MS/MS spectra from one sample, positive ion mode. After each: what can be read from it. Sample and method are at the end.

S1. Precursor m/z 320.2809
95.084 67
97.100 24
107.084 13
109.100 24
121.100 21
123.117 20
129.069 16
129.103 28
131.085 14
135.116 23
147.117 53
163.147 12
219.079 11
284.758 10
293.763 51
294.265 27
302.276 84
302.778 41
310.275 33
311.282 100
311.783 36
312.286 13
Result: Low-mass fragments fit 97.100 C7H13+. Observed at 7.7 min.

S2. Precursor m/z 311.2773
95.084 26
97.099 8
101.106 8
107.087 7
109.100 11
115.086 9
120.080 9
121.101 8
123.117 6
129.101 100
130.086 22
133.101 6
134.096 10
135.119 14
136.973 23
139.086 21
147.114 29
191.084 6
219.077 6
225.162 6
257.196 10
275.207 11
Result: Low-mass fragments fit 123.117 C9H15+, 121.101 C9H13+, 115.086 C5H11N2O+, 107.087 C8H11+, 101.106 C5H13N2+, 97.099 C7H13+. Observed at 7.7 min.

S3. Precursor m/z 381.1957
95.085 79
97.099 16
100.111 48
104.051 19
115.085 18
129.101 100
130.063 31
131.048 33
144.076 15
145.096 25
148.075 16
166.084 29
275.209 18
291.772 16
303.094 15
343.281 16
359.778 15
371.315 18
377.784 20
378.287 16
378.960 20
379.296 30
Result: Low-mass fragments fit 115.085 C5H11N2O+, 100.111 C6H14N+, 97.099 C7H13+. Observed at 7.8 min.

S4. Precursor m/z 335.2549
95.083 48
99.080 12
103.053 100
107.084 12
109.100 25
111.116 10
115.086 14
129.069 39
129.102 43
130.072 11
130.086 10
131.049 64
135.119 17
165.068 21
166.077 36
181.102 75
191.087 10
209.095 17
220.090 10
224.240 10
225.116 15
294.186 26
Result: Formula candidates: C21H35O3+ (score 0.57, explains 64%). Assuming C21H35O3+: fragment formulas: 181.102 C14H13+, 131.049 C9H7O+, 129.069 C10H9+, 111.116 C8H15+, 109.100 C8H13+, 107.084 C8H11+, 103.053 C8H7+, 99.080 C6H11O+, 95.083 C7H11+. Observed at 7.9 min.

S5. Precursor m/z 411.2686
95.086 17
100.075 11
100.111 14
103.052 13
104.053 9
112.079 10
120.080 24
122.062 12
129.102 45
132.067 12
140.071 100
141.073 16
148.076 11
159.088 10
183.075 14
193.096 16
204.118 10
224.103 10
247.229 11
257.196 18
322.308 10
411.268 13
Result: Low-mass fragments fit 100.111 C6H14N+, 95.086 C7H11+. Observed at 7.9 min.

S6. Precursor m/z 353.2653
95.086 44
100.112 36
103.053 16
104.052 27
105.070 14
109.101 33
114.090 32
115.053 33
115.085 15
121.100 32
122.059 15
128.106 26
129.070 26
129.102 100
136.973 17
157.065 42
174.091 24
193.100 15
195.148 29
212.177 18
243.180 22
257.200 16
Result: Low-mass fragments fit 115.085 C5H11N2O+, 100.112 C6H14N+, 95.086 C7H11+. Observed at 7.9 min.

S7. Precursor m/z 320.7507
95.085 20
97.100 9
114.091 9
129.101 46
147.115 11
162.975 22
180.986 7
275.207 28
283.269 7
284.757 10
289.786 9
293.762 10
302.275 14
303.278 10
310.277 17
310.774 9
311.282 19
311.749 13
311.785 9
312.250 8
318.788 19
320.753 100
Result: Low-mass fragments fit 97.100 C7H13+. Observed at 8.0 min.

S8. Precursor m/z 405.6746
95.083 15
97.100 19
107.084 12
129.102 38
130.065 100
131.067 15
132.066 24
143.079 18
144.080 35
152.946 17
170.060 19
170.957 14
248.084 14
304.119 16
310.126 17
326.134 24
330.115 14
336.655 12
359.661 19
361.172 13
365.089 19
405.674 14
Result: Low-mass fragments fit 144.080 C10H10N+, 97.100 C7H13+. Observed at 8.2 min.

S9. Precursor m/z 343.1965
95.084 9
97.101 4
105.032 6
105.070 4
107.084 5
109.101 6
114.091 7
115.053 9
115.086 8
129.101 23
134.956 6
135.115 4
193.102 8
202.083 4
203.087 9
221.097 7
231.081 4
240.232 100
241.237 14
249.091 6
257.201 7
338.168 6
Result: Low-mass fragments fit 115.086 C5H11N2O+, 109.101 C8H13+. Observed at 8.3 min.

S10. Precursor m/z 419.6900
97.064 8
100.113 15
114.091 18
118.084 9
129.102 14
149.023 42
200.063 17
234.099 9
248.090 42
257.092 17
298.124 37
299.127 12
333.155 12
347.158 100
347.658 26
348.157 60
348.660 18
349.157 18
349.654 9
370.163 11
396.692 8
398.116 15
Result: Low-mass fragments fit 118.084 C5H12NO2+, 100.113 C6H14N+. Observed at 8.3 min.

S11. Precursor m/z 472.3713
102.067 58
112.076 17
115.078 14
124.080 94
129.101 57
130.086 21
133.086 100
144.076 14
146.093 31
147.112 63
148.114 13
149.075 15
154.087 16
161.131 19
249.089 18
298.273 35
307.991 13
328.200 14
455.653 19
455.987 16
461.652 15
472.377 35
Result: C25H50N3O5+; most likely C25H49N3O5 as [M+H]+. No structure assigned. Likely class: Polypeptides. This scan alone may not settle the call. (p = 0.90). Observed at 8.6 min.
Assigned peaks: 472.377 precursor | 298.273 C18H36NO2+ | 161.131 C12H17+ | 154.087 C8H12NO2+ | 147.112 C6H15N2O2+ | 144.076 C5H10N3O2+ | 130.086 C6H12NO2+ | 129.101 C6H13N2O+ | 112.076 C6H10NO+ | 102.067 C3H8N3O+

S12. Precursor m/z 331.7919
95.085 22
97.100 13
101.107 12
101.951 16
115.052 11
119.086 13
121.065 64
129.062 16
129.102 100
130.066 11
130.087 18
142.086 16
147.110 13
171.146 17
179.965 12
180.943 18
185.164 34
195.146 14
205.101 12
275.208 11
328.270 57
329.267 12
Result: Low-mass fragments fit 130.087 C6H12NO2+, 101.107 C5H13N2+, 97.100 C7H13+. Observed at 8.6 min.

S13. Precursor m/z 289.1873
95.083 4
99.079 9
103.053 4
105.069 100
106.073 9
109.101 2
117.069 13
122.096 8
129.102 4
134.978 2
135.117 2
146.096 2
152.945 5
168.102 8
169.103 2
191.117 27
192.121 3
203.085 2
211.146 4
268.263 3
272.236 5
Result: Low-mass fragments fit 122.096 C8H12N+. Formula candidates: C17H25N2O2+ (score 0.15, explains 80%). Observed at 8.7 min.

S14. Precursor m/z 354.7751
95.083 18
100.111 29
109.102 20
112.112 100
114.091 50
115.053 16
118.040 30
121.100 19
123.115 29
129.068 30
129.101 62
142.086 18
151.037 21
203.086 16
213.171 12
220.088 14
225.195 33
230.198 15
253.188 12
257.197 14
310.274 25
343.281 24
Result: Low-mass fragments fit 112.112 C7H14N+, 109.102 C8H13+, 100.111 C6H14N+. Observed at 8.7 min.

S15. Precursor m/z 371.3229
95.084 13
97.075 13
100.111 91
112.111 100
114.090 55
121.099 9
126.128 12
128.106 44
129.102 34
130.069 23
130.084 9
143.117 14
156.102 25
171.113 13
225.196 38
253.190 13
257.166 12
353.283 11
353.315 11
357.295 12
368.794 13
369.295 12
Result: Losses from the precursor: H2O to 353.315. Formula candidates: C21H43N2O3+ (score 0.87, explains 74%). Assuming C21H43N2O3+: assigned ions: 353.315 C21H41N2O2+, 225.196 C13H25N2O+, 171.113 C8H15N2O2+, 156.102 C8H14NO2+, 143.117 C7H15N2O+, 130.084 C6H12NO2+, 129.102 C6H13N2O+, 128.106 C7H14NO+, 126.128 C8H16N+, 121.099 C9H13+, 114.090 C6H12NO+, 112.111 C7H14N+, 100.111 C6H14N+, 97.075 C5H9N2+, 95.084 C7H11+. Observed at 8.8 min.

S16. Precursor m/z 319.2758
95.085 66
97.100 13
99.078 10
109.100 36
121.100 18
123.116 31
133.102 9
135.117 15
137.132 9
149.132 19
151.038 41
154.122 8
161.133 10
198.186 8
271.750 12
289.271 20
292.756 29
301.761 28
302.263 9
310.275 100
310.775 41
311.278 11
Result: Low-mass fragments fit 135.117 C10H15+, 97.100 C7H13+. Observed at 8.8 min.

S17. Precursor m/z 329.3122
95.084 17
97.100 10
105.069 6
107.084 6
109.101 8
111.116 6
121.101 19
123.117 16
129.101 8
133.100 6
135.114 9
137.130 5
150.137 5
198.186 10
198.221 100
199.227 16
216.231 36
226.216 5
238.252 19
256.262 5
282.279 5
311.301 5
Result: Losses from the precursor: C3H9NO2 to 238.252. Formula candidates: C19H41N2O2+ (score 0.74, explains 97%). The first would be C19H40N2O2 as [M+H]+. Assuming C19H41N2O2+: fragment formulas: 311.301 C19H39N2O+, 282.279 C18H36NO+, 256.262 C16H34NO+, 238.252 C16H32N+, 226.216 C14H28NO+, 216.231 C13H30NO+, 198.221 C13H28N+, 198.186 C12H24NO+, 137.130 C10H17+, 135.114 C10H15+, 133.100 C10H13+, 129.101 C6H13N2O+, 123.117 C9H15+, 121.101 C9H13+, 111.116 C8H15+, 109.101 C8H13+, 107.084 C8H11+, 105.069 C8H9+, 97.100 C7H13+, 95.084 C7H11+. Observed at 8.9 min.

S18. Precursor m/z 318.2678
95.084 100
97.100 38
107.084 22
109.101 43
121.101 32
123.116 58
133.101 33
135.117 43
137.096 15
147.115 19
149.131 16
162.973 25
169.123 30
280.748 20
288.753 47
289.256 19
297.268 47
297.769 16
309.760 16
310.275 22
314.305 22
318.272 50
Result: Low-mass fragments fit 97.100 C7H13+. Observed at 8.9 min.

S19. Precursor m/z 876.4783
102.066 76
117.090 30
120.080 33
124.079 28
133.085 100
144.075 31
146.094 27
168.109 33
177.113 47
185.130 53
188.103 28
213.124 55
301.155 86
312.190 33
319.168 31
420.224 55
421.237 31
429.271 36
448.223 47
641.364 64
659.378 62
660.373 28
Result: C46H66N7O10+; most likely C46H65N7O10 as [M+H]+. No structure assigned. (p = 0.87). Observed at 8.9 min.
Assigned peaks: 188.103 C7H14N3O3+ | 185.130 C14H17+ | 146.094 C10H12N+ | 144.075 C5H10N3O2+ | 120.080 C8H10N+ | 117.090 C6H13O2+ | 102.066 C3H8N3O+

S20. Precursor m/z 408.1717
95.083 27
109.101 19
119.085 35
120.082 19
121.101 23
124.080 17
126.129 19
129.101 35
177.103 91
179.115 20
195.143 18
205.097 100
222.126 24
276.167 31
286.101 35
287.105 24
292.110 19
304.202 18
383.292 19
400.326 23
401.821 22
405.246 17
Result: Losses from the precursor: C8H13NO5 to 205.097. Low-mass fragments fit 126.129 C8H16N+, 121.101 C9H13+. Observed at 9.0 min.

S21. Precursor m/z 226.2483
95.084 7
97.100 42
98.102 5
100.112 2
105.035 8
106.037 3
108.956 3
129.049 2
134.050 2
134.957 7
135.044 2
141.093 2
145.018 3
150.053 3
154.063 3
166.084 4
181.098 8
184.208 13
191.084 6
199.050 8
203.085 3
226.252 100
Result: Unknown. Observed at 9.1 min.

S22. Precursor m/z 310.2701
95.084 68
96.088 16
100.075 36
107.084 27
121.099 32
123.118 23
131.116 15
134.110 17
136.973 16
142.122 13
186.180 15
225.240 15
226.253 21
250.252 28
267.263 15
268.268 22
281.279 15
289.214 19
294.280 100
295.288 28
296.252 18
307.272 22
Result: Ion formula C19H36NO2+; adduct and structure open. This scan alone may not settle the call. Observed at 9.1 min.

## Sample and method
Species: Photorhabdus or Xenorhabdus
Acquired on: impact
Preparation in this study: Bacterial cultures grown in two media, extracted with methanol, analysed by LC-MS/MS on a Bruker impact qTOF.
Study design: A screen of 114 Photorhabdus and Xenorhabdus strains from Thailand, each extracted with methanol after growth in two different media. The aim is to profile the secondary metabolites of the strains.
Extract: methanol
Material: bacterial culture extract
Method: Bruker impact qTOF LC-MS/MS
Study: PhotoXeno Thai screen
Tags: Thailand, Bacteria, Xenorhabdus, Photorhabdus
